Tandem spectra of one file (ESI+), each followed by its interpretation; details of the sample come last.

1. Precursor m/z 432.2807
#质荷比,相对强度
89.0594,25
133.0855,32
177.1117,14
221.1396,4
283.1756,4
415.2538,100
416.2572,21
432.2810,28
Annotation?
[M+NH4]+ of C18H38O10, probably Nonaethylene glycol, OCCOCCOCCOCCOCCOCCOCCOCCOCCO. Likely class: Organooxygen compounds. Confidence 0.85. RT 2.4 min.
Annotated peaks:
- 432.2810 C18H42NO10+ precursor
- 415.2538 C18H39O10+ loss of NH3
- 177.1117 C8H17O4+ from *CCOCCOCCOCCO
- 133.0855 C6H13O3+ from *CCOCCOCCO
- 89.0594 C4H9O2+ from *CCOCCO
Chance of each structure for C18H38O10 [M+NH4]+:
- Nonaethylene glycol, OCCOCCOCCOCCOCCOCCOCCOCCOCCO 85%
- not listed 15%

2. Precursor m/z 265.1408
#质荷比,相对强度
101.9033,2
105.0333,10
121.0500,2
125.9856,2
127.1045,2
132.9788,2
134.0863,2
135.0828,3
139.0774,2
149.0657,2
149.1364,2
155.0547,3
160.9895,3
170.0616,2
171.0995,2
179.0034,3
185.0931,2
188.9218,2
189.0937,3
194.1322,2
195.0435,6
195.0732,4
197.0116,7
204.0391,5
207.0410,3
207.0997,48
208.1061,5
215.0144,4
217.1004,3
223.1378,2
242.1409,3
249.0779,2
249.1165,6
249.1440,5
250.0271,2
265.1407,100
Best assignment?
Tentative composition C13H22NaO4+. RT 2.5 min.

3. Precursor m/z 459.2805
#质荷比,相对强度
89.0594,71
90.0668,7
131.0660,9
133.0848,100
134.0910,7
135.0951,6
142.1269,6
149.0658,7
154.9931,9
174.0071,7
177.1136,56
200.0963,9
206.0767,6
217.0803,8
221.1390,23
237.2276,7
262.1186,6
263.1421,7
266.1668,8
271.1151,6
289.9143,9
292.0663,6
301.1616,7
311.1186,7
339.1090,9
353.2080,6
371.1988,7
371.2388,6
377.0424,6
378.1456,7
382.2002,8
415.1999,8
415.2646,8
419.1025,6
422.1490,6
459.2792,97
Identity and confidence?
[M+H]+ of C20H42O11, probably decaethylene glycol, OCCOCCOCCOCCOCCOCCOCCOCCOCCOCCO. Likely class: Organooxygen compounds. Confidence 0.81. RT 2.6 min.
Annotated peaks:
- 459.2792 C20H43O11+ precursor
- 133.0848 C6H13O3+ from *CCOCCOCCO
- 89.0594 C4H9O2+ from *CCOCCO
Chance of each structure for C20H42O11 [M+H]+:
- decaethylene glycol, OCCOCCOCCOCCOCCOCCOCCOCCOCCOCCO 81%
- not listed 19%

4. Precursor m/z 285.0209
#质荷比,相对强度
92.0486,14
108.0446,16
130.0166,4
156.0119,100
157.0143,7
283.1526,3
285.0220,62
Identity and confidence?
No formula scored well. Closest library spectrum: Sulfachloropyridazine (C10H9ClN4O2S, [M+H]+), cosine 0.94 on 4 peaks; too weak to name it. RT 2.6 min.

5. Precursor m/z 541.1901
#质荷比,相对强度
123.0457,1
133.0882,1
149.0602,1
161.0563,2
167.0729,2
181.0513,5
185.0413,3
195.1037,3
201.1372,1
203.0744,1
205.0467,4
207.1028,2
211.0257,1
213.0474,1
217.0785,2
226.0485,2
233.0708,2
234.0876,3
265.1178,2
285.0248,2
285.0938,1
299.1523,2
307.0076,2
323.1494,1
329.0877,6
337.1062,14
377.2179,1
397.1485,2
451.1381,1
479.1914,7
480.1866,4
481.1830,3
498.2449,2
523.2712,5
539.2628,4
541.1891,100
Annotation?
Tentative composition C23H34NaO13+. This ion alone may not settle the call. RT 2.6 min.

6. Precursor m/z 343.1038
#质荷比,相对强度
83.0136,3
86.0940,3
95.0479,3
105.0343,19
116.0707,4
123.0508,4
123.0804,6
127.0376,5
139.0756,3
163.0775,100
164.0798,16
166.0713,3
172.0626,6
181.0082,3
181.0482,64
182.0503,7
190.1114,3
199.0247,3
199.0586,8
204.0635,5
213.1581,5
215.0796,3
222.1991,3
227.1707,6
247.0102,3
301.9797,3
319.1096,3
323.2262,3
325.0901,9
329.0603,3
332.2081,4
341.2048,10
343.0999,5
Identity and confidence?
Ion formula C15H19O9+; adduct and structure open. This scan alone may not settle the call. Some main peaks are unassigned, so the spectrum may be mixed. RT 2.6 min.

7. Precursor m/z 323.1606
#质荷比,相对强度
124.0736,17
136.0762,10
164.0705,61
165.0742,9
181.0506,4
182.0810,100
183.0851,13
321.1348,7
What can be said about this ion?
C16H23N2O5+; most likely C16H22N2O5 as [M+H]+. No structure assigned. This scan alone may not settle the call. Confidence 0.70. RT 2.6 min.
Annotated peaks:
- 182.0810 C9H12NO3+
- 164.0705 C9H10NO2+
- 136.0762 C8H10NO+

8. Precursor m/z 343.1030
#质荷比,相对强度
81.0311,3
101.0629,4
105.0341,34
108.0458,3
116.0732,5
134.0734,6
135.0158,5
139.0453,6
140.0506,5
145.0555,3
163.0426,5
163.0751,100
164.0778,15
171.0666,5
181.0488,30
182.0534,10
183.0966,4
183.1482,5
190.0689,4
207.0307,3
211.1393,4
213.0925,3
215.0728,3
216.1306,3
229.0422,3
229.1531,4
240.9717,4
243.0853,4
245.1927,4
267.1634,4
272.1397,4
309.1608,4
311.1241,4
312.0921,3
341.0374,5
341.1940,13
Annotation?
C15H19O9+; most likely C15H20O10 as [M+H-H2O]+. No structure assigned. This scan alone may not settle the call. Confidence 0.86. RT 2.6 min.
Annotated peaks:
- 181.0488 C9H9O4+
- 163.0751 C10H11O2+
- 105.0341 C7H5O+
Chance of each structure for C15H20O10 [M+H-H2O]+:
- COc1cc(C(=O)OCC2OC(O)C(O)C(O)C2O)cc(OC)c1O 42%
- Benzoic acid + 1O, 2MeO, O-Hex, COc1cc(C(=O)OC2OC(CO)C(O)C(O)C2O)cc(OC)c1O 8%
- COc1cc(C(=O)OC2C(O)OC(CO)C(O)C2O)cc(OC)c1O 4%
- COc1cc(C(=O)OCC(O)C(O)C(O)C(O)C=O)cc(OC)c1O (in silico) 3%
- not listed 43%

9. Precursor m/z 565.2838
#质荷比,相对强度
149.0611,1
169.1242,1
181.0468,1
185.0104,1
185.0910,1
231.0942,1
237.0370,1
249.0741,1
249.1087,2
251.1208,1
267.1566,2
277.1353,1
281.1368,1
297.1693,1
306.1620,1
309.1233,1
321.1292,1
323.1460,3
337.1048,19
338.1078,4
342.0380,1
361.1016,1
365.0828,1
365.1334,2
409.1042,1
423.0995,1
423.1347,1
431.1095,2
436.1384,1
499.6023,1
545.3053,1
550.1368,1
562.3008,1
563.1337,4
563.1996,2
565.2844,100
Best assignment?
Tentative composition C31H41N4O4S+. Confidence 0.56. RT 2.6 min.
Annotated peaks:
- 565.2844 C31H41N4O4S+ precursor
- 423.1347 C23H23N2O4S+
- 365.0828 C21H17O4S+
- 337.1048 C18H15N3O4+•
- 323.1460 C21H23OS+
- 321.1292 C21H21OS+
- 309.1233 C18H17N2O3+
- 306.1620 C16H24N3OS+
- 297.1693 C17H21N4O+
- 277.1353 C15H21N2OS+
- 251.1208 C13H19N2OS+
- 237.0370 C15H9OS+
- 231.0942 C13H15N2S+
- 185.0910 C8H13N2O3+
Chance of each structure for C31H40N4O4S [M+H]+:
- COc1ccc(C(C#N)=Cc2ccc(N3CCC(C4CCCCN4C4CCN(C(=O)O)CC4)CC3)s2)cc1OC 21%
- not listed 79%

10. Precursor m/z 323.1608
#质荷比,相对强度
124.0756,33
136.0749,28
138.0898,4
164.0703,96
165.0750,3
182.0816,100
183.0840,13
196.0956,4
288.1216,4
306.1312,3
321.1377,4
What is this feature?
Tentative composition C16H23N2O5+. Confidence 0.51. RT 2.6 min.
Annotated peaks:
- 182.0816 C9H12NO3+
- 164.0703 C9H10NO2+
- 136.0749 C8H10NO+
- 124.0756 C7H10NO+

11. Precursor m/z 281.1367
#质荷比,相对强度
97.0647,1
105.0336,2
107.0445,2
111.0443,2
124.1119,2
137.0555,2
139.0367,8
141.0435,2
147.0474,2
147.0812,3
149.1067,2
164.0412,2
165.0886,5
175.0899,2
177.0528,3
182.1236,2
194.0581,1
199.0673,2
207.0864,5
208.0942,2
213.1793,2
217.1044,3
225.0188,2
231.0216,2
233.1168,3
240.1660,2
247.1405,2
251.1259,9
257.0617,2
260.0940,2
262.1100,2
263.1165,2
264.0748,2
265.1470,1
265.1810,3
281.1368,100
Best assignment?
Losses from the precursor: CH2O to 251.1259. Small ions: 149.1067 C9H13N2+, 124.1119 C8H14N+, 111.0443 C6H7O2+, 97.0647 C6H9O+. No formula scored well. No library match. RT 2.6 min.

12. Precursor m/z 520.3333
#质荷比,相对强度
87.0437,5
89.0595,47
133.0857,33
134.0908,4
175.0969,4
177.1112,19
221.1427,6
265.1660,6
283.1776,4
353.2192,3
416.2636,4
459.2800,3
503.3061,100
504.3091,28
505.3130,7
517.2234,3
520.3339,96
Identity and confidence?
[M+NH4]+ of C22H46O12, probably undecaethylene glycol, OCCOCCOCCOCCOCCOCCOCCOCCOCCOCCOCCO. Likely class: Organooxygen compounds. Confidence 0.84. RT 2.6 min.
Annotated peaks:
- 520.3339 C22H50NO12+ precursor
- 503.3061 C22H47O12+ loss of NH3
- 177.1112 C8H17O4+ from *CCOCCOCCOCCO
- 133.0857 C6H13O3+ from *CCOCCOCCO
- 89.0595 C4H9O2+ from *CCOCCO
- 87.0437 C4H7O2+
Chance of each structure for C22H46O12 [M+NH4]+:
- undecaethylene glycol, OCCOCCOCCOCCOCCOCCOCCOCCOCCOCCOCCO 84%
- not listed 16%

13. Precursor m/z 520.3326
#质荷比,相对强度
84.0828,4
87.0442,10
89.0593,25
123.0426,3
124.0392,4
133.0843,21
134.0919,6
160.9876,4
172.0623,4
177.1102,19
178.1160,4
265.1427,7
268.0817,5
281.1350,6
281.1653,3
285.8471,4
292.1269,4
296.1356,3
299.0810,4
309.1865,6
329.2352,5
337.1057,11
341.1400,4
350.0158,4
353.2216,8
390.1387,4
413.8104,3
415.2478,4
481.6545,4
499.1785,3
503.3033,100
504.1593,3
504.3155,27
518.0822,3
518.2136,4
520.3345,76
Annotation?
[M+NH4]+ of C22H46O12, probably undecaethylene glycol, OCCOCCOCCOCCOCCOCCOCCOCCOCCOCCOCCO. This scan alone may not settle the call. Confidence 0.85. RT 2.7 min.
Annotated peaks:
- 520.3345 C22H50NO12+ precursor
- 503.3033 C22H47O12+ loss of NH3
- 265.1427 C15H21O4+
- 89.0593 C4H9O2+ from *CCOCCO
- 87.0442 C4H7O2+
Chance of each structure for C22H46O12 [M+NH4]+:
- undecaethylene glycol, OCCOCCOCCOCCOCCOCCOCCOCCOCCOCCOCCO 85%
- not listed 15%

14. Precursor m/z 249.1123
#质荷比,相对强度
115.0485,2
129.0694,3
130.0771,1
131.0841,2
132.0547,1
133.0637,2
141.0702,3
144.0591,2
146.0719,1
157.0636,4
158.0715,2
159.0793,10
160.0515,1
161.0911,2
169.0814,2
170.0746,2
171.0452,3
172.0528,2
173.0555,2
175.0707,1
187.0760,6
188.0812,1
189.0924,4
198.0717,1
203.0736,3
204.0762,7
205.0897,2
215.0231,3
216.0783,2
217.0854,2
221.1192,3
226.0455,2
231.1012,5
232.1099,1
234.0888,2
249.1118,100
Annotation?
Ion formula C14H17O4+; adduct and structure open. This scan alone may not settle the call. RT 2.7 min.

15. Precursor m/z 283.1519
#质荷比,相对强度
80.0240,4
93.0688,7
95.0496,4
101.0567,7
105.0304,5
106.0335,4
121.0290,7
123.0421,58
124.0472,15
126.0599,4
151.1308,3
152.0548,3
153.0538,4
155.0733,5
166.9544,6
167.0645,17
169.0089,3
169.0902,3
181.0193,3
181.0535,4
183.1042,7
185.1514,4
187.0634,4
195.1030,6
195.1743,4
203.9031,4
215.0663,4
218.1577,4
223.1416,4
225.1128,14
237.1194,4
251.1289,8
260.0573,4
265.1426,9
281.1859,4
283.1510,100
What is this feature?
Small ions: 80.0240 C3H2N3+. No formula scored well. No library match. RT 2.7 min.

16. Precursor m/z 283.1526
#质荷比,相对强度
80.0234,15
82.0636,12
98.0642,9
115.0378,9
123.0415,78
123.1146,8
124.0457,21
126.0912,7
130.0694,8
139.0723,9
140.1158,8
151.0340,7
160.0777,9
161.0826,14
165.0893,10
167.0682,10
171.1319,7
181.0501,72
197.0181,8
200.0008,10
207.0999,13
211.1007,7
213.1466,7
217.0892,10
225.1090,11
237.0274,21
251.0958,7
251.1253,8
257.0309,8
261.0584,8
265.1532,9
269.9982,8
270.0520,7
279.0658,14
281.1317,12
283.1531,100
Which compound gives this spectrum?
Tentative composition C15H23O5+. This scan alone may not settle the call. RT 2.7 min.

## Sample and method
Organism or sample type: Homo sapiens
Acquired on: maXis
Material: feces
Dataset: Danone fermentation study
Tags: fecal, fermentation, fermented foods
MassIVE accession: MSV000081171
